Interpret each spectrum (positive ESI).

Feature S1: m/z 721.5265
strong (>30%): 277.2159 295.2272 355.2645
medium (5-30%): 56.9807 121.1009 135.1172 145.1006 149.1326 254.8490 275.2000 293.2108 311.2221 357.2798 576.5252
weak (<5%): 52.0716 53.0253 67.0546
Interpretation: Fragments with one fitting formula: 149.1326 C11H17+, 145.1006 C11H13+, 135.1172 C10H15+, 121.1009 C9H13+. Ranked ion formulas (unconfirmed): C42H73O9+, score 0.40; C41H74N2O6P+, score 0.14. Elutes at 7.1 min.

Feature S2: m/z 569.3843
strong (>30%): 127.0391 [C6H7O3+] 189.1641 [C14H21+] 203.1438 [C14H19O+]
medium (5-30%): 81.0702 [C6H9+] 85.0287 [C4H5O2+] 95.0855 [C7H11+] 107.0854 [C8H11+] 109.1011 [C8H13+] 119.0856 [C9H11+] 121.1014 [C9H13+] 133.1015 [C10H13+] 145.0498 [C6H9O4+] 147.1173 [C11H15+] 149.1322 [C11H17+] 159.1169 [C12H15+] 161.1328 [C12H17+] 163.1479 [C12H19+] 165.0914 [C10H13O2+] 173.1328 [C13H17+] 175.1483 [C13H19+] 177.1636 [C13H21+] 187.1487 [C14H19+] 191.1419 193.1590 [C13H21O+] 203.1790 [C15H23+] 231.1720 407.3282 425.3417 [C29H45O2+]
Interpretation: Ion formula probably C35H53O6+. Estimated probability 0.74. Elutes at 7.2 min.

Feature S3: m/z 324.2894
strong (>30%): 292.2633 [C19H34NO+ loss of CH4O]
medium (5-30%): 110.0602 [C6H8NO+] 184.8890 264.2678 [C18H34N+ loss of C2H4O2] 293.2662
weak (<5%): 64.0164 81.0700 95.0858 95.8833 98.0599 177.2101
Interpretation: Likely formula C20H37NO2 ([M+H]+, ion C20H38NO2+). Estimated probability 0.88. Elutes at 7.6 min.

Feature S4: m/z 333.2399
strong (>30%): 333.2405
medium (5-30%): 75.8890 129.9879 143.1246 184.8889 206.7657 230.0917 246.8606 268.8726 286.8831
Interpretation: Composition C19H34NaO3+; not identified further. Another ion of the same compound would help confirm this. Elutes at 7.8 min.

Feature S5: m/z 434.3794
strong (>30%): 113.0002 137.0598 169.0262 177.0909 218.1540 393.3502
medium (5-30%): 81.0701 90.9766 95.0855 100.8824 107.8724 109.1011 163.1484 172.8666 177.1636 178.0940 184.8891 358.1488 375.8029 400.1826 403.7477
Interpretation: Fragments with one fitting formula: 163.1484 C12H19+, 109.1011 C8H13+, 95.0855 C7H11+, 81.0701 C6H9+. Elutes at 7.9 min.

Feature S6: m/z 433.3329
strong (>30%): 137.0601 [C8H9O2+] 177.0913 [C11H13O2+] 191.1070 [C12H15O2+]
medium (5-30%): 77.0903 78.0071 81.0697 [C6H9+] 90.9765 124.8439 137.8851 163.0753 [C10H11O2+] 177.1637 [C13H21+]
weak (<5%): 54.0793
Interpretation: [M+H]+ of C27H44O4; a weak lead is Cc1cc(O)cc2c1OC(C)(CCCC(C)CCCC(C)CCCC(C)C(=O)O)CC2 or something close to it. Class: Prenol lipids. Estimated probability 0.68. Elutes at 7.9 min.
Candidates for C27H44O4 [M+H]+, with the chance of each: Cc1cc(O)cc2c1OC(C)(CCCC(C)CCCC(C)CCCC(C)C(=O)O)CC2, p=0.68; other, p=0.32
